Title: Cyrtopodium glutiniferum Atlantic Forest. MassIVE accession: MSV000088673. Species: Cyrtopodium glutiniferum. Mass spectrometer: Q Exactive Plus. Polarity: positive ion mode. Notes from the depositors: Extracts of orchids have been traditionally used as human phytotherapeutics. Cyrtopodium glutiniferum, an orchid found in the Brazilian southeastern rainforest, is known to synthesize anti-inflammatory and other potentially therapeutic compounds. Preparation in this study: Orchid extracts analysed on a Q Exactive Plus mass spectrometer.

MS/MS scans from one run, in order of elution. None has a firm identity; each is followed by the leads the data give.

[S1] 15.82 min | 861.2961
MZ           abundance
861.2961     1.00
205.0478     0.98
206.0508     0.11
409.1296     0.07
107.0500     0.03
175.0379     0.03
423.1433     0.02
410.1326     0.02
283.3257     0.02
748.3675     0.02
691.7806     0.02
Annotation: Tentative composition C43H50NaO17+.
Possible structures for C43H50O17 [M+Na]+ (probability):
  COc1cc(C(O)C(CO)Oc2c(OC)cc(C(O)C(CO)Oc3c(OC)cc(C4Oc5c(OC)cc(C=CC=O)cc5C4CO)cc3OC)cc2OC)cc(OC)c1O (in silico), p=13%
  none of these, p=87%
Peak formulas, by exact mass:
  m/z 861.2961 C43H50NaO17+ (precursor)
  m/z 409.1296 C23H21O7+
  m/z 205.0478 C9H10NaO4+

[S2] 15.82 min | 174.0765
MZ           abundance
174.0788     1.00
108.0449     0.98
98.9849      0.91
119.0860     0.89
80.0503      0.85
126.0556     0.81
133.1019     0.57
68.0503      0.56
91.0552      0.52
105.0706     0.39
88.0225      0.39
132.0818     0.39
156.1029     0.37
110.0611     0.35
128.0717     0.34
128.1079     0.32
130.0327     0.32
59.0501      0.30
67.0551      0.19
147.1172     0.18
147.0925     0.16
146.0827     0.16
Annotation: Losses from the precursor: CO to 146.0827, CH2O2 to 128.0717, CH2O2 + H2O to 110.0611. Low-mass fragments fit 128.0717 C6H10NO2+, 126.0556 C6H8NO2+, 110.0611 C6H8NO+, 108.0449 C6H6NO+, 105.0706 C8H9+, 80.0503 C5H6N+, 68.0503 C4H6N+, 67.0551 C5H7+. Formula: undetermined. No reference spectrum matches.

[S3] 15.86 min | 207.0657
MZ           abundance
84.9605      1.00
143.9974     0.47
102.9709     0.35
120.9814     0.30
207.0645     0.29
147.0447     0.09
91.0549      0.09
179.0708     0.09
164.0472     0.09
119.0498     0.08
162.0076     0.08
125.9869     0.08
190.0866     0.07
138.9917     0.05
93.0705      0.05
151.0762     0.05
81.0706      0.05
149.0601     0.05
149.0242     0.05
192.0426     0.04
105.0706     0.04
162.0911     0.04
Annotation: Ion formula C11H11O4+; adduct and structure open. Much of the strong signal is not assigned to this ion.

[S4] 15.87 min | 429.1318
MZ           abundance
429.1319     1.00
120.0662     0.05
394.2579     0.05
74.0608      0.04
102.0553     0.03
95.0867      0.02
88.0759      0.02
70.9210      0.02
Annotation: Ion formula C21H26KO7+; adduct and structure open. This ion alone may not settle the call.

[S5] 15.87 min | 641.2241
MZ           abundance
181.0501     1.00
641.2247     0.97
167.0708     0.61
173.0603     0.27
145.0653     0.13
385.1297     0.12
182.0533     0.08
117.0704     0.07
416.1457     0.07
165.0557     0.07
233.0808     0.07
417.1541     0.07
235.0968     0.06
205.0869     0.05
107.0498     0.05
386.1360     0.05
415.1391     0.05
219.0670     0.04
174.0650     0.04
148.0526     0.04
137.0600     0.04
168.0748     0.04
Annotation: Ion C33H37O13+, likely [M+H]+ of C33H36O13; structure open.
Peak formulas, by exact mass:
  m/z 641.2247 C33H37O13+ (precursor)
  m/z 385.1297 C21H21O7+
  m/z 235.0968 C13H15O4+
  m/z 219.0670 C12H11O4+
  m/z 205.0869 C12H13O3+
  m/z 181.0501 C9H9O4+
  m/z 173.0603 C11H9O2+
  m/z 167.0708 C9H11O3+
  m/z 165.0557 C9H9O3+
  m/z 145.0653 C10H9O+
  m/z 137.0600 C8H9O2+
  m/z 117.0704 C9H9+
  m/z 107.0498 C7H7O+

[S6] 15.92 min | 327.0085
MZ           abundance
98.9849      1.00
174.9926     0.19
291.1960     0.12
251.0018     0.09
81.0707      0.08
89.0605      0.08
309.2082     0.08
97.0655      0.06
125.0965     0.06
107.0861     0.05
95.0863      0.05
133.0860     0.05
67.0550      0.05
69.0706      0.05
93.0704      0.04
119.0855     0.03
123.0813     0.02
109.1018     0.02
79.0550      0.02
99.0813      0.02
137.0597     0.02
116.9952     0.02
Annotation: Tentative composition C9H19Cl3O4P+.

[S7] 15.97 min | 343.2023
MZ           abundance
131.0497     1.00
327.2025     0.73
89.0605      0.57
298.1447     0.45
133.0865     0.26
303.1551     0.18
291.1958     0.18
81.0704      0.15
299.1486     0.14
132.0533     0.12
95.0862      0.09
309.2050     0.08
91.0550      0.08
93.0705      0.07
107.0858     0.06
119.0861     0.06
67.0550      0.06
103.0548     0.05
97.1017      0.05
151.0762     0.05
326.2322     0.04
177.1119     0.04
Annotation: Losses from the precursor: C2H7N to 298.1447. Low-mass fragments fit 133.0865 C6H13O3+, 119.0861 C9H11+, 107.0858 C8H11+, 103.0548 C8H7+, 97.1017 C7H13+, 95.0862 C7H11+, 93.0705 C7H9+, 91.0550 C7H7+, 89.0605 C4H9O2+, 81.0704 C6H9+, 67.0550 C5H7+. Formula: undetermined. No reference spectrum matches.

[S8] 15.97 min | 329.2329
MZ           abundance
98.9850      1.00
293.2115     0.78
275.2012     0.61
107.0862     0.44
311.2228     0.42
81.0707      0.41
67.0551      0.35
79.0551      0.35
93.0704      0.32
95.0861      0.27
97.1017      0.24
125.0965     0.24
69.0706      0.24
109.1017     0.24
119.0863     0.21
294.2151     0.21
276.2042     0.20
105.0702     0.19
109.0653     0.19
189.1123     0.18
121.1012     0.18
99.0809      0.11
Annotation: Ion formula C18H33O5+; adduct and structure open.
Peak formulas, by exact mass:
  m/z 311.2228 C18H31O4+ (H2O lost)
  m/z 275.2012 C18H27O2+ (3 H2O lost)
  m/z 189.1123 C9H17O4+
  m/z 125.0965 C8H13O+
  m/z 121.1012 C9H13+
  m/z 119.0863 C9H11+
  m/z 109.1017 C8H13+
  m/z 109.0653 C7H9O+
  m/z 107.0862 C8H11+
  m/z 105.0702 C8H9+
  m/z 99.0809 C6H11O+
  m/z 97.1017 C7H13+
  m/z 95.0861 C7H11+
  m/z 93.0704 C7H9+
  m/z 81.0707 C6H9+
  m/z 79.0551 C6H7+
  m/z 69.0706 C5H9+
  m/z 67.0551 C5H7+

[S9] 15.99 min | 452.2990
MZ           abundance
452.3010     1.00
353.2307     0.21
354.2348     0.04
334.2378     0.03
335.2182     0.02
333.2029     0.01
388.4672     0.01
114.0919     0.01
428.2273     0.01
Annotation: Ion C23H43NNaO6+, likely [M+Na]+ of C23H43NO6; structure open.
Peak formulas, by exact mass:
  m/z 452.3010 C23H43NNaO6+ (precursor)
  m/z 353.2307 C18H34NaO5+ (C5H9NO lost)
  m/z 334.2378 C18H33NNaO3+

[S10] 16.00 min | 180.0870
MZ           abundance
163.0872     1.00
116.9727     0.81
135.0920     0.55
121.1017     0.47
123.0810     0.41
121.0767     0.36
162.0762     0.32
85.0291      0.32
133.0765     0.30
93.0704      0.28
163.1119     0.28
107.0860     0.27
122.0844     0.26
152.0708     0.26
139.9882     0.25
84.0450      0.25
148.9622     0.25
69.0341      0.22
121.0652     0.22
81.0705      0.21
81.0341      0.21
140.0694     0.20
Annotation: Ion C6H14NO5+, likely [M+H]+ of C6H13NO5; structure open. Much of the strong signal is not assigned to this ion.

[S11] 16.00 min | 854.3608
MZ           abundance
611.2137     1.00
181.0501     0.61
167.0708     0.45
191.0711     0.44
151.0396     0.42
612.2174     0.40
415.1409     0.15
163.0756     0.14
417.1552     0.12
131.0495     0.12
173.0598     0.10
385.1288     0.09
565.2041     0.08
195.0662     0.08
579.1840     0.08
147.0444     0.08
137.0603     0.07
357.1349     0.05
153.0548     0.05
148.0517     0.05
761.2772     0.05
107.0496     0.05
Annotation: Ion C44H56NO16+, likely [M+NH4]+ of C44H52O16; structure open. Likely class: Furanoid lignans.
Peak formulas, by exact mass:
  m/z 415.1409 C22H23O8+
  m/z 357.1349 C20H21O6+
  m/z 195.0662 C10H11O4+
  m/z 191.0711 C11H11O3+
  m/z 181.0501 C9H9O4+
  m/z 173.0598 C11H9O2+
  m/z 167.0708 C9H11O3+
  m/z 163.0756 C10H11O2+
  m/z 153.0548 C8H9O3+
  m/z 151.0396 C8H7O3+
  m/z 147.0444 C9H7O2+
  m/z 137.0603 C8H9O2+
  m/z 131.0495 C9H7O+
  m/z 107.0496 C7H7O+

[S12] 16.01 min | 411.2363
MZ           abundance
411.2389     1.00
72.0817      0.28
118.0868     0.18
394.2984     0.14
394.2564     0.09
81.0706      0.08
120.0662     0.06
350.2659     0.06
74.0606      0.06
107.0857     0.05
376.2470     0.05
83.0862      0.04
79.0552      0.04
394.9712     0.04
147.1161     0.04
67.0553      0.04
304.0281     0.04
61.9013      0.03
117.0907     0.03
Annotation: Low-mass fragments fit 120.0662 C4H10NO3+, 118.0868 C5H12NO2+, 107.0857 C8H11+, 83.0862 C6H11+, 81.0706 C6H9+, 74.0606 C3H8NO+, 72.0817 C4H10N+. Formula: undetermined. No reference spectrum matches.

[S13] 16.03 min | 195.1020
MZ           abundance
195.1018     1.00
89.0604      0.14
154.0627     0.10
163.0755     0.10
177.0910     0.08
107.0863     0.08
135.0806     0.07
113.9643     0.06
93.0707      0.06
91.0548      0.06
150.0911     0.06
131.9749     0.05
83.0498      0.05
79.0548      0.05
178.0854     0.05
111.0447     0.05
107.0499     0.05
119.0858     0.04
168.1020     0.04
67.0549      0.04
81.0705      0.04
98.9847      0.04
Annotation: [M+H]+ of C11H14O3; probably Methoxyeugenol, C=CCc1cc(OC)c(O)c(OC)c1 or a near isomer.
Possible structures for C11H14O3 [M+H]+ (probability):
  Methoxyeugenol, C=CCc1cc(OC)c(O)c(OC)c1, p=17%
  none of these, p=83%
Peak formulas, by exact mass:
  m/z 195.1018 C11H15O3+ (precursor)
  m/z 177.0910 C11H13O2+ (H2O lost)
  m/z 163.0755 C10H11O2+ (CH4O lost)
  m/z 154.0627 C8H10O3+•
  m/z 135.0806 C9H11O+ (C2H4O2 lost)
  m/z 119.0858 C9H11+ (C2H4O3 lost)
  m/z 111.0447 C6H7O2+ (C5H8O lost)
  m/z 107.0863 C8H11+ (C3H4O3 lost)
  m/z 107.0499 C7H7O+ (C4H8O2 lost)
  m/z 93.0707 C7H9+
  m/z 91.0548 C7H7+
  m/z 83.0498 C5H7O+
  m/z 81.0705 C6H9+
  m/z 79.0548 C6H7+
  m/z 67.0549 C5H7+

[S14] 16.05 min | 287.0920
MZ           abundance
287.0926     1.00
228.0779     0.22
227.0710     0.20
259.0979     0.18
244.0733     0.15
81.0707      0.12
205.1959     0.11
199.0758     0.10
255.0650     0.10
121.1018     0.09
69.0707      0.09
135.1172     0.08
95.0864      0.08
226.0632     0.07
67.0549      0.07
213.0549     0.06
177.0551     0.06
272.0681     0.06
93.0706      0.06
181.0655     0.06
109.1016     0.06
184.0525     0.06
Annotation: Ion C16H15O5+, likely [M+H]+ of C16H14O5; structure open.
Peak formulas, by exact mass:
  m/z 287.0926 C16H15O5+ (precursor)
  m/z 259.0979 C15H15O4+ (CO lost)
  m/z 227.0710 C14H11O3+ (C2H4O2 lost)
  m/z 226.0632 C14H10O3+•
  m/z 213.0549 C13H9O3+ (C3H6O2 lost)
  m/z 199.0758 C13H11O2+ (C3H4O3 lost)
  m/z 184.0525 C12H8O2+•
  m/z 181.0655 C13H9O+
  m/z 177.0551 C10H9O3+
  m/z 93.0706 C7H9+
  m/z 81.0707 C6H9+
  m/z 69.0707 C5H9+
  m/z 67.0549 C5H7+

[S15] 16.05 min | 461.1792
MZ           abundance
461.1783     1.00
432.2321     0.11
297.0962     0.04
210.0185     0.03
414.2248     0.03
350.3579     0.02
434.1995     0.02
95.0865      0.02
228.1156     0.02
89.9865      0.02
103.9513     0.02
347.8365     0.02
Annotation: Tentative composition C22H30NaO9+. A better scan would help confirm this.

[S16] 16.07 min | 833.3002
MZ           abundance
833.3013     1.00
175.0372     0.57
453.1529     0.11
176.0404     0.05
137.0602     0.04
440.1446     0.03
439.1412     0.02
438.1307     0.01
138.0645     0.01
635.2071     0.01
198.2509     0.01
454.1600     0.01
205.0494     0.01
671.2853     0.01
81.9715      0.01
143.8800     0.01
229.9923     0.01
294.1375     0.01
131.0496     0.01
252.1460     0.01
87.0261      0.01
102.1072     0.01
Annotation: Ion C42H50NaO16+, likely [M+Na]+ of C42H50O16; structure open.
Possible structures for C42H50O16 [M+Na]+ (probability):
  COc1cc(C(O)C(CO)Oc2c(OC)cc(C3OCC4C(c5cc(OC)c(OC(CO)C(O)c6ccc(O)c(OC)c6)c(OC)c5)OCC34)cc2OC)ccc1O, p=22%
  COc1cc(C(O)C(CO)Oc2ccc(C(O)C(CO)Oc3c(OC)cc(C4OCC5C(c6cc(OC)c(O)c(OC)c6)OCC45)cc3OC)cc2OC)ccc1O, p=6%
  COc1cc(C(O)C(CO)Oc2c(OC)cc(C(O)C(CO)Oc3c(OC)cc(C4Oc5c(OC)cc(C=CCO)cc5C4CO)cc3OC)cc2OC)ccc1O, p=5%
  COc1cc(C(O)C(CO)Oc2c(OC)cc(C3OCC4C(c5cc(OC)c(OC(CO)C(O)c6cccc(O)c6OC)c(OC)c5)OCC34)cc2OC)ccc1O, p=4%
  none of these, p=63%
Peak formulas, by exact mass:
  m/z 833.3013 C42H50NaO16+ (precursor)
  m/z 175.0372 C8H8NaO3+
  m/z 137.0602 C8H9O2+

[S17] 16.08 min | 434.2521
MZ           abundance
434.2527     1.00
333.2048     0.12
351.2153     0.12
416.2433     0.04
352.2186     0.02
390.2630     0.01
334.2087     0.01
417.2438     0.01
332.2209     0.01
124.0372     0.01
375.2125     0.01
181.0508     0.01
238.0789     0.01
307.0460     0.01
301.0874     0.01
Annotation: Ion C22H37NNaO6+, likely [M+Na]+ of C22H37NO6; structure open.
Possible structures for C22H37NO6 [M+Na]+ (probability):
  O=C(O)CCCCCCCCCCCCCCC(=O)CC(=O)NC1CCOC1=O (in silico), p=9%
  CCCCCCC(=O)CCCCCCC=CC(O)C1OC(=O)C(NC(C)=O)C1O, p=4%
  none of these, p=87%
Peak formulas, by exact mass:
  m/z 434.2527 C22H37NNaO6+ (precursor)
  m/z 416.2433 C22H35NNaO5+ (H2O lost)
  m/z 390.2630 C21H37NNaO4+ (CO2 lost)
  m/z 351.2153 C18H32NaO5+ (C4H5NO lost)
  m/z 333.2048 C18H30NaO4+
  m/z 332.2209 C18H31NNaO3+
  m/z 181.0508 C9H9O4+
  m/z 124.0372 C4H7NNaO2+

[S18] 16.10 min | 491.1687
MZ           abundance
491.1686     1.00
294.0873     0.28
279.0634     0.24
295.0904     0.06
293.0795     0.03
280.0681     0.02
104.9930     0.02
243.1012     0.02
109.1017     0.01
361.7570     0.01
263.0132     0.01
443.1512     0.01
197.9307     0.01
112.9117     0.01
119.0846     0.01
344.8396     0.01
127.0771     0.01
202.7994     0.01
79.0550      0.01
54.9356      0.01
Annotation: Ion C26H28NaO8+, likely [M+Na]+ of C26H28O8; structure open.
Possible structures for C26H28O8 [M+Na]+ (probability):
  COc1cc(C(O)C(CO)Oc2c(OC)cc3c(c2OC)-c2ccc(O)cc2CC3)ccc1O (in silico), p=14%
  none of these, p=86%
Peak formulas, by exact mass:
  m/z 491.1686 C26H28NaO8+ (precursor)
  m/z 294.0873 C16H15NaO4+•
  m/z 293.0795 C16H14NaO4+
  m/z 279.0634 C15H12NaO4+
  m/z 243.1012 C13H16NaO3+
  m/z 109.1017 C8H13+

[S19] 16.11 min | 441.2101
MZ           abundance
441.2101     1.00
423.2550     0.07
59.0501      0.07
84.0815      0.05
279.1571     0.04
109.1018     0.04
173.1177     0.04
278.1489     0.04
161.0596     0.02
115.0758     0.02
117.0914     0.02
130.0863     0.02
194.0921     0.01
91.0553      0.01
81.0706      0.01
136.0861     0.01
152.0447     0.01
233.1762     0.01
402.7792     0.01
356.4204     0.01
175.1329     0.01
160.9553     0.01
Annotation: Losses from the precursor: C6H10O5 to 279.1571. Low-mass fragments fit 173.1177 C9H17O3+, 117.0914 C6H13O2+, 115.0758 C6H11O2+, 109.1018 C8H13+, 84.0815 C5H10N+, 81.0706 C6H9+. Formula: undetermined. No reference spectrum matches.

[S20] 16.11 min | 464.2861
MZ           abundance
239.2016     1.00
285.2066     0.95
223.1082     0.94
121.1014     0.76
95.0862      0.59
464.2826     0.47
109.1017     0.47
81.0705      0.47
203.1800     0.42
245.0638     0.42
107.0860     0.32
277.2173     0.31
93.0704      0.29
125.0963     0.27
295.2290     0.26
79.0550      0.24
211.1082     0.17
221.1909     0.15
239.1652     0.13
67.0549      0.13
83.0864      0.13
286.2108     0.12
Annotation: Ion C22H42NO9+, likely [M+NH4]+ of C22H38O9; structure open. This ion alone may not settle the call.
Peak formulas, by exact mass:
  m/z 464.2826 C22H42NO9+ (precursor)
  m/z 295.2290 C18H31O3+
  m/z 239.2016 C15H27O2+
  m/z 239.1652 C14H23O3+
  m/z 221.1909 C15H25O+
  m/z 203.1800 C15H23+
  m/z 125.0963 C8H13O+
  m/z 121.1014 C9H13+
  m/z 109.1017 C8H13+
  m/z 107.0860 C8H11+
  m/z 95.0862 C7H11+
  m/z 93.0704 C7H9+
  m/z 83.0864 C6H11+
  m/z 81.0705 C6H9+
  m/z 79.0550 C6H7+
  m/z 67.0549 C5H7+

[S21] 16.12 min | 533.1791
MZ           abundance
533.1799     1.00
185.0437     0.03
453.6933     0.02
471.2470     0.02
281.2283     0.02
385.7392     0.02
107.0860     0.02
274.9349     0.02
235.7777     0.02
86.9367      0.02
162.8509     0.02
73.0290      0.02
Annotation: Ion formula C28H30NaO9+; adduct and structure open. This ion alone may not settle the call.

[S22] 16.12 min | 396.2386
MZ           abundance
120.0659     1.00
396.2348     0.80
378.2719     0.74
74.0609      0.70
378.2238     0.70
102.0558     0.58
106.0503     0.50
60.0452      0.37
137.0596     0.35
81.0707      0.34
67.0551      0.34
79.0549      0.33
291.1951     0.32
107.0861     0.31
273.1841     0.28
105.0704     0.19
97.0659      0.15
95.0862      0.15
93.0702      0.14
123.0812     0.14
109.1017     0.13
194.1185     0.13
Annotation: Tentative composition C21H34NO6+. This ion alone may not settle the call.
Peak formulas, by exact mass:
  m/z 194.1185 C11H16NO2+
  m/z 137.0596 C8H9O2+
  m/z 123.0812 C8H11O+
  m/z 120.0659 C4H10NO3+
  m/z 109.1017 C8H13+
  m/z 107.0861 C8H11+
  m/z 106.0503 C3H8NO3+
  m/z 105.0704 C8H9+
  m/z 102.0558 C4H8NO2+
  m/z 97.0659 C6H9O+
  m/z 95.0862 C7H11+
  m/z 93.0702 C7H9+
  m/z 81.0707 C6H9+
  m/z 79.0549 C6H7+
  m/z 74.0609 C3H8NO+
  m/z 67.0551 C5H7+
  m/z 60.0452 C2H6NO+
